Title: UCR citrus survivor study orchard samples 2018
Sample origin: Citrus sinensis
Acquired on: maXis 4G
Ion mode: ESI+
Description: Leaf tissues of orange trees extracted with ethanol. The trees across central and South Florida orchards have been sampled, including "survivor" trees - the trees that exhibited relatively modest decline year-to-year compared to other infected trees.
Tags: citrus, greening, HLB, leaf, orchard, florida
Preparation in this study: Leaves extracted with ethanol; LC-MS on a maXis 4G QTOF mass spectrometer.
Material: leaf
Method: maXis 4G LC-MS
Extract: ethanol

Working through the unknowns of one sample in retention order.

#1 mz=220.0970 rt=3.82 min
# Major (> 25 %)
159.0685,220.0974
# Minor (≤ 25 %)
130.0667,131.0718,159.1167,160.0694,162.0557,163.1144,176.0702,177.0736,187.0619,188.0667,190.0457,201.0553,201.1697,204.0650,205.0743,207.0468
Ion formula C12H14NO3+; adduct and structure open. This scan alone may not settle the call. Confidence 0.98.
Peak assignments: m/z 220.0974 C12H14NO3+ precursor | m/z 205.0743 C11H11NO3+• | m/z 204.0650 C11H10NO3+ | m/z 176.0702 C10H10NO2+ | m/z 162.0557 C9H8NO2+ | m/z 159.0685 C10H9NO+•

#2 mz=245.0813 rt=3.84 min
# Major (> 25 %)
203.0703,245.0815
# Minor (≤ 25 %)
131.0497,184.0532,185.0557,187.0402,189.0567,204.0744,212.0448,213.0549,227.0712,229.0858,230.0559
C14H13O4+; most likely C14H12O4 as [M+H]+. No structure assigned. This scan alone may not settle the call. Confidence 0.82.
Peak assignments: m/z 245.0815 C14H13O4+ precursor | m/z 227.0712 C14H11O3+ | m/z 213.0549 C13H9O3+ | m/z 203.0703 C12H11O3+ | m/z 131.0497 C9H7O+

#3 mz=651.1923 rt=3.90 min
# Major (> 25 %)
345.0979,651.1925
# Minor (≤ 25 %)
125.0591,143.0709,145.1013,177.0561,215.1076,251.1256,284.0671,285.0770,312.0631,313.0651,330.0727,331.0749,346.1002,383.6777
C30H35O16+; most likely C30H34O16 as [M+H]+. No structure assigned. Class: Flavonoids. Confidence 0.72.
Peak assignments: m/z 651.1925 C30H35O16+ precursor | m/z 345.0979 C18H17O7+ | m/z 330.0727 C17H14O7+• | m/z 312.0631 C17H12O6+• | m/z 285.0770 C16H13O5+ | m/z 284.0671 C16H12O5+• | m/z 215.1076 C14H15O2+ | m/z 145.1013 C11H13+ | m/z 143.0709 C7H11O3+ | m/z 125.0591 C7H9O2+

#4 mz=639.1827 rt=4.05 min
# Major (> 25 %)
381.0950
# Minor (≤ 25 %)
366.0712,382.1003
Tentative composition C33H31N6O4S2+. This scan alone may not settle the call. Confidence 0.62.

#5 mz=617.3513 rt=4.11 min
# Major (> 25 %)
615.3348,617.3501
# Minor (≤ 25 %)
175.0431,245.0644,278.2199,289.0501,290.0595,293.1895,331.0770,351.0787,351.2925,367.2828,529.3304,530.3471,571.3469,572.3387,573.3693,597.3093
Ion formula C29H54NaO12+; adduct and structure open. Another ion of the same compound would help confirm this.

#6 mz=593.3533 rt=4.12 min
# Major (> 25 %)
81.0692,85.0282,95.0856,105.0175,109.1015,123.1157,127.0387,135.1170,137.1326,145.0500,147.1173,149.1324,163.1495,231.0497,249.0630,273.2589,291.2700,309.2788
C29H53O12+; most likely C29H52O12 as [M+H]+. No structure assigned. Confidence 0.79.
Peak assignments: m/z 309.2788 C20H37O2+ | m/z 273.2589 C20H33+ | m/z 231.0497 C9H11O7+ | m/z 149.1324 C11H17+ | m/z 147.1173 C11H15+ | m/z 145.0500 C6H9O4+ | m/z 137.1326 C10H17+ | m/z 135.1170 C10H15+ | m/z 127.0387 C6H7O3+ | m/z 109.1015 C8H13+ | m/z 105.0175 C3H5O4+ | m/z 95.0856 C7H11+ | m/z 85.0282 C4H5O2+ | m/z 81.0692 C6H9+

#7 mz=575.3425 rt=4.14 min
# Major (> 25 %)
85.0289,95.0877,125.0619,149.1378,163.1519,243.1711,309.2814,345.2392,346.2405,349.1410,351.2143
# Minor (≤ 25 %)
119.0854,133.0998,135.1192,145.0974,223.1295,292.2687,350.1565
Tentative composition C29H51O11+. This scan alone may not settle the call. Much of the strong signal is not assigned to this ion.

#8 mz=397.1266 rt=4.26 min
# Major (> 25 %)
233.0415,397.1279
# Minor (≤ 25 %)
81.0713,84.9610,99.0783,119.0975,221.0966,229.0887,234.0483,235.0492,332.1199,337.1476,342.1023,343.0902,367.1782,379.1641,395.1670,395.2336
Tentative composition C20H22NaO7+.
